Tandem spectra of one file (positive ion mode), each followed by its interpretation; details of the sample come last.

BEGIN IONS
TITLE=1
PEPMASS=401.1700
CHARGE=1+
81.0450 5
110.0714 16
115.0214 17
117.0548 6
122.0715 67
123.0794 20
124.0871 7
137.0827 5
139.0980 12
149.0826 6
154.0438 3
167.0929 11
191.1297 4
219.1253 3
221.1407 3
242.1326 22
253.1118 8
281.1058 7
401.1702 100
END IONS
Small ions: 167.0929 C7H11N4O+, 149.0826 C7H9N4+, 139.0980 C6H11N4+, 137.0827 C6H9N4+, 124.0871 C6H10N3+, 122.0715 C6H8N3+, 117.0548 C5H9O3+, 110.0714 C5H8N3+, 81.0450 C4H5N2+. Often a marker: 110.0714 (histidine immonium); isomers are possible. Retention time: 243 s.

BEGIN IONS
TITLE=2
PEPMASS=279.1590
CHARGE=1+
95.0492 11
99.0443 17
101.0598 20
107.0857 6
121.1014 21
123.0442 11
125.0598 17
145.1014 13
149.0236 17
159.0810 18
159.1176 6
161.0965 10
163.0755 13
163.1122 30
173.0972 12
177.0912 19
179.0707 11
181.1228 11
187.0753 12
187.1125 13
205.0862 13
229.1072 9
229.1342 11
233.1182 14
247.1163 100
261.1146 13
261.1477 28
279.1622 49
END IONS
Likely formula C16H22O4 ([M+H]+, ion C16H23O4+). Confidence 0.77. Retention time: 245 s.
Fragment ions: 95.0492 = C6H7O+; 99.0443 = C5H7O2+; 101.0598 = C5H9O2+; 107.0857 = C8H11+; 121.1014 = C9H13+; 123.0442 = C7H7O2+; 125.0598 = C7H9O2+; 145.1014 = C11H13+; 149.0236 = C8H5O3+; 159.0810 = C11H11O+; 159.1176 = C12H15+; 161.0965 = C11H13O+; 163.0755 = C10H11O2+; 163.1122 = C11H15O+; 173.0972 = C12H13O+; 177.0912 = C11H13O2+; 179.0707 = C10H11O3+; 181.1228 = C11H17O2+; 187.1125 = C13H15O+; 205.0862 = C12H13O3+; 233.1182 = C14H17O3+; 279.1622 = C16H23O4+ precursor

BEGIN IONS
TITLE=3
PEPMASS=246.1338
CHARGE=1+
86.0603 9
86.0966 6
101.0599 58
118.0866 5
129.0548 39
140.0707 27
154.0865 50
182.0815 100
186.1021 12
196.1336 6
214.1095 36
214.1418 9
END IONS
Likely formula C11H19NO5 ([M+H]+, ion C11H20NO5+). Confidence 0.87. Retention time: 247 s.
Fragment ions: 86.0603 = C4H8NO+; 86.0966 = C5H12N+; 101.0599 = C5H9O2+; 118.0866 = C5H12NO2+; 129.0548 = C6H9O3+; 140.0707 = C7H10NO2+; 154.0865 = C8H12NO2+; 182.0815 = C9H12NO3+

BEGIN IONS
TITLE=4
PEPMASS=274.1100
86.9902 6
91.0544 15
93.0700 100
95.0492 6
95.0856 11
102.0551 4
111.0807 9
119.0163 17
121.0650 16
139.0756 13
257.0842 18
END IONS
Formula candidates: C15H17ClN3+ (54% of fragment height). Mass differences fit NH3 to 257.0842. Small ions: 139.0756 C8H11O2+, 121.0650 C8H9O+, 111.0807 C7H11O+, 95.0856 C7H11+, 95.0492 C6H7O+, 93.0700 C7H9+, 91.0544 C7H7+. Often a marker: 91.0544 (benzyl or tropylium); isomers are possible. Retention time: 247 s.

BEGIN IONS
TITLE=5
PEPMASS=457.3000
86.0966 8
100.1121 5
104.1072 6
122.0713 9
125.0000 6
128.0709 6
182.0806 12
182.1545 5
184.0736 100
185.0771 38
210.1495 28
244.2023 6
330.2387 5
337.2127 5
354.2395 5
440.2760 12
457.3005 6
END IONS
Small ions: 128.0709 C6H10NO2+, 122.0713 C6H8N3+, 104.1072 C5H14NO+, 86.0966 C5H12N+. Retention time: 253 s.

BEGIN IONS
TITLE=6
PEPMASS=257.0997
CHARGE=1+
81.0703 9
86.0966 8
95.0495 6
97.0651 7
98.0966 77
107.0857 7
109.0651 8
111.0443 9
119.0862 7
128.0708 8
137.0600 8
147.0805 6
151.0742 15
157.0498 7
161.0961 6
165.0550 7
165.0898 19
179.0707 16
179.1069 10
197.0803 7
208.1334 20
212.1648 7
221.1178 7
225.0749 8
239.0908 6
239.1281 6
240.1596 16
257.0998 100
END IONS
Small ions: 128.0708 C6H10NO2+, 119.0862 C9H11+, 107.0857 C8H11+, 98.0966 C6H12N+, 97.0651 C6H9O+, 95.0495 C6H7O+, 86.0966 C5H12N+, 81.0703 C6H9+. Retention time: 263 s.

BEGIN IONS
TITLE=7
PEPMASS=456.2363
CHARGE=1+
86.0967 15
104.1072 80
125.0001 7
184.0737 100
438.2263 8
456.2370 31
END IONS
Tentatively the lipid LPC 11:1;O2 (C19H38NO9P, [M+H]+). Confidence 0.91. Retention time: 265 s.
Fragment ions: 86.0967 = C5H12N+; 104.1072 = C5H14NO+; 125.0001 = C2H6O4P+; 184.0737 = C5H15NO4P+; 438.2263 = C19H37NO8P+; 456.2370 = C19H39NO9P+ precursor

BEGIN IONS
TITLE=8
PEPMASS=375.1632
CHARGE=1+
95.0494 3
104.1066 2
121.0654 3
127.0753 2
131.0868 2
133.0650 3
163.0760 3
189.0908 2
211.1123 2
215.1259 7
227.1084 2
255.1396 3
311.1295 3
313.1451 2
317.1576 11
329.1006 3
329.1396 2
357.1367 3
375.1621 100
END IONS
Tentative composition C15H28NaO9+. This scan alone may not settle the call. Confidence 0.87. Retention time: 266 s.
Fragment ions: 95.0494 = C6H7O+; 121.0654 = C8H9O+; 127.0753 = C7H11O2+; 133.0650 = C9H9O+; 163.0760 = C10H11O2+; 189.0908 = C12H13O2+; 215.1259 = C9H20NaO4+; 317.1576 = C13H26NaO7+; 375.1621 = C15H28NaO9+ precursor
Structure candidates for C15H28O9 [M+Na]+, most likely first: COC1C(COC(C)C)OC(OCC(=O)O)C(OCCO)C1OC, p=0.32; not listed, p=0.68

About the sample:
Organism or sample type: Pseudo-nitzschia subpacifica
Instrument: Q-Exactive
Study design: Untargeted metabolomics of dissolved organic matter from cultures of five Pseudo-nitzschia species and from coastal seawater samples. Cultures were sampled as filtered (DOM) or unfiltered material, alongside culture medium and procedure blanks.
Material: culture dissolved organic matter
Extract: unfiltered
Title: Pseudonitzschia Metabolomes
Repository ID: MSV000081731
